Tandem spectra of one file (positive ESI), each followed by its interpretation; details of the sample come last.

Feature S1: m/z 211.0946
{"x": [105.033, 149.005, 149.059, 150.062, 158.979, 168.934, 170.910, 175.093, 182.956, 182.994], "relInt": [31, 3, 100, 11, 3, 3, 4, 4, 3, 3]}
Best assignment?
Ion formula probably C9H16NaO4+. This scan alone may not settle the call. Elutes at 12.5 min.

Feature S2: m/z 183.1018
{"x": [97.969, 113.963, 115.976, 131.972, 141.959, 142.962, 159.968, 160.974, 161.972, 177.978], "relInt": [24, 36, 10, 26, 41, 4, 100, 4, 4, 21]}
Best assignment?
Reads as inorganic or metal-containing ion. Confidence 0.80. Elutes at 11.5 min.

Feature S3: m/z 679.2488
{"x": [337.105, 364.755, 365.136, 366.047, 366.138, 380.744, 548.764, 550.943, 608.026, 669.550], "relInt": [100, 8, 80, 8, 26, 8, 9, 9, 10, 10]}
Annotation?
Ion formula probably C35H35N8O5S+. This scan alone may not settle the call. Confidence 0.72. Elutes at 11.7 min.
Candidates for C35H34N8O5S [M+H]+, with the chance of each: [C-]#[N+]C(=Cc1cc2c(s1)-c1ccc(N(C)CCOC(=O)NCc3ccc(COc4nc(N)nc5nc[nH]c45)cc3)cc1C2(C)C)C(=O)OC 0.13; COC(=O)C(C#N)=Cc1cc2c(s1)-c1ccc(N(C)CCOC(=O)NCc3ccc(COc4nc(N)nc5nc[nH]c45)cc3)cc1C2(C)C 0.07; not listed 0.80

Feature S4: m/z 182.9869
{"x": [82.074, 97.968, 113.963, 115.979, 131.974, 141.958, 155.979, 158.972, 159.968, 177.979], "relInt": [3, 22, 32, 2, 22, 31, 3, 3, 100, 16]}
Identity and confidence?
Reads as inorganic or metal-containing ion. Confidence 0.80. Elutes at 12.2 min.

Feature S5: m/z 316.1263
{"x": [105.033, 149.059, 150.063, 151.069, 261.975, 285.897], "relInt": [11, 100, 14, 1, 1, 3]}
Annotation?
Likely Diethylene glycol dibenzoate, O=C(OCCOCCOC(=O)c1ccccc1)c1ccccc1 (C18H18O5, [M+H]+). The selected precursor is its M+1 isotope peak. Confidence 0.75. Elutes at 11.8 min.

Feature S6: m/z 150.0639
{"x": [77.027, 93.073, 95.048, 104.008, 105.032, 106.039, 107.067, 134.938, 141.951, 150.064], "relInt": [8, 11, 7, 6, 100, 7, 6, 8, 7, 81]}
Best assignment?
Ion formula probably C9H9O2+. The selected precursor is its M+1 isotope peak. Elutes at 12.4 min.

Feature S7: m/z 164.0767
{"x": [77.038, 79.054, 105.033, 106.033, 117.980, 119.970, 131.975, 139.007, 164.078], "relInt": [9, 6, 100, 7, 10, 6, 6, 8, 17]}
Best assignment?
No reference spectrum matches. Formula: undetermined. Elutes at 11.9 min.

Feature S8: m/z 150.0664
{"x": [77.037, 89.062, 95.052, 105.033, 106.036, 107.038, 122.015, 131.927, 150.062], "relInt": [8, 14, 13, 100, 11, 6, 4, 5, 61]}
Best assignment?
The ion is C7H8N3O+. This scan alone may not settle the call. Elutes at 13.0 min.

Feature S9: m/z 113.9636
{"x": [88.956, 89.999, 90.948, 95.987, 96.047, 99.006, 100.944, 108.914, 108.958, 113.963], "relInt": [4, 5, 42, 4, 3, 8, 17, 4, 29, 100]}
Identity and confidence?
Reads as inorganic or metal-containing ion. Confidence 0.80. Elutes at 12.0 min.

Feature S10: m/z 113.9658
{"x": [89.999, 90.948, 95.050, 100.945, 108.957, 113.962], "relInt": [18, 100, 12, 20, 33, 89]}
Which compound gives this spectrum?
Reads as inorganic or metal-containing ion. This scan alone may not settle the call. Confidence 0.63. Elutes at 12.1 min.

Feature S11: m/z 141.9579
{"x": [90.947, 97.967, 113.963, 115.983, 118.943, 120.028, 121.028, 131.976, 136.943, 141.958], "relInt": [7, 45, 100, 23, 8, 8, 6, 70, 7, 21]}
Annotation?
Reads as inorganic or metal-containing ion. Confidence 0.80. Elutes at 12.7 min.

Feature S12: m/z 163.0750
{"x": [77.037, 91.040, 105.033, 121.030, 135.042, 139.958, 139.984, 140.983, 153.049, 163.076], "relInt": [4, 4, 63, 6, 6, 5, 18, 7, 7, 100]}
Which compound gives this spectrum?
Likely formula C10H10O2 ([M+H]+, ion C10H11O2+). Confidence 0.82. Elutes at 12.7 min.
Fragment ions: 163.076 = C10H11O2+ (precursor); 105.033 = C7H5O+ (loss of C3H6O)
Candidates for C10H10O2 [M+H]+, with the chance of each: 1-hexa-1,3,5-triynoxybutan-2-ol, C#CC#CC#COCC(O)CC 0.27; 1-(7-methoxycyclohepta-1,3,4,6-tetraen-1-yl)ethanone, COC1=CC=C=CC=C1C(C)=O 0.14; Benzoylacetone, CC(=O)CC(=O)c1ccccc1 0.13; Allyl benzoate, C=CCOC(=O)c1ccccc1 0.05; not listed 0.41

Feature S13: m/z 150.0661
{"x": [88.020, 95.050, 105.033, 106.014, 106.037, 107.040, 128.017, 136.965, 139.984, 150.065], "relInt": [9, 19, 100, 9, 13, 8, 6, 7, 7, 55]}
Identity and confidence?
The ion is C7H8N3O+. This scan alone may not settle the call. Elutes at 11.9 min.

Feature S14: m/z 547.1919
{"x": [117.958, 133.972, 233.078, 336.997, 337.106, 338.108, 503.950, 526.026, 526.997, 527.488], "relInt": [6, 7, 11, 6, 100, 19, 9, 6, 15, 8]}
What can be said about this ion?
Ion formula probably C30H31N2O6S+. This scan alone may not settle the call. Confidence 0.72. Elutes at 11.7 min.
Fragment ions: 233.078 = C8H13N2O6+; 133.972 = C2NO6+
Candidates for C30H30N2O6S [M+H]+, with the chance of each: CCOC(Cc1ccc(OCc2ccc(Sc3ccc(-c4cc(C(=O)NC)no4)cc3)cc2C)cc1)C(=O)O 0.14; not listed 0.86

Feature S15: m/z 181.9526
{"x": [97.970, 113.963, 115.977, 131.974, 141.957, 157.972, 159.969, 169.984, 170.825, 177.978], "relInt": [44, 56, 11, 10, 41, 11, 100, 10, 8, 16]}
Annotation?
Reads as inorganic or metal-containing ion. Confidence 0.80. Elutes at 11.7 min.

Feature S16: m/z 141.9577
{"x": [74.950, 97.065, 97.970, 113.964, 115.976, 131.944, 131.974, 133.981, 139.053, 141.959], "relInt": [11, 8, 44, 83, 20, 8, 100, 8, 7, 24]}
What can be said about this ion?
Reads as inorganic or metal-containing ion. Confidence 0.80. Elutes at 12.1 min.

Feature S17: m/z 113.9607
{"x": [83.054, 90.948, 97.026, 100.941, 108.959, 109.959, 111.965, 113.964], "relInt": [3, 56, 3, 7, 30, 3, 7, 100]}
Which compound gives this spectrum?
Reads as inorganic or metal-containing ion. Confidence 0.80. Elutes at 12.1 min.

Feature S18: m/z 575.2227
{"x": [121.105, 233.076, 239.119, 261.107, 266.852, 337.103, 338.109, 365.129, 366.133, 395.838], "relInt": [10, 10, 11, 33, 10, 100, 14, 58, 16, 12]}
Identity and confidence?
Ion formula probably C31H36NaO9+. This scan alone may not settle the call. Elutes at 11.7 min.

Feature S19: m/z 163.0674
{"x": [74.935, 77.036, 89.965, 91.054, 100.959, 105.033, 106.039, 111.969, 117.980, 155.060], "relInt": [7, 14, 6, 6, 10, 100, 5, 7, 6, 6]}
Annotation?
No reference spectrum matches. Formula: undetermined. Elutes at 11.9 min.

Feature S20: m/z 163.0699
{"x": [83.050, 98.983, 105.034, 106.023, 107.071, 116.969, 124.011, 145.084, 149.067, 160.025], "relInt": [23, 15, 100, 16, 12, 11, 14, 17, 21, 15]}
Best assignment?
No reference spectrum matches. Formula: undetermined. Low-mass fragments fit 107.071 C4H11O3+. Elutes at 12.9 min.

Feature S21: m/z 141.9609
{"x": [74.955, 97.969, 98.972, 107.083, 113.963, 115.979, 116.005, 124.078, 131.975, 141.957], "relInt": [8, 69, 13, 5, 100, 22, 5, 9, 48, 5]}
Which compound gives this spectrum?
Reads as inorganic or metal-containing ion. Confidence 0.80. Elutes at 12.0 min.

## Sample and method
Organism or sample type: Homo sapiens
Instrument: maXis
This injection: material: feces
Project: Danone fermentation study
